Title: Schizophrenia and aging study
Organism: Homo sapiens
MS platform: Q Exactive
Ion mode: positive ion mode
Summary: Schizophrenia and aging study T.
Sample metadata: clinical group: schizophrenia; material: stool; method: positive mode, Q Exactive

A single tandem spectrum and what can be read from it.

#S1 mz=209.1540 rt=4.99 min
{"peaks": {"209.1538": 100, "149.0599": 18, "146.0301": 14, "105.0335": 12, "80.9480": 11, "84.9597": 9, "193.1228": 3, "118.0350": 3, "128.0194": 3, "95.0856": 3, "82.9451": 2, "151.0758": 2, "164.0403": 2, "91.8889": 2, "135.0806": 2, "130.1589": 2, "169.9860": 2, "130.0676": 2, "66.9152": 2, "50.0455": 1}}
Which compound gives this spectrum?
Tentative composition C13H21O2+. A better scan would help confirm this.
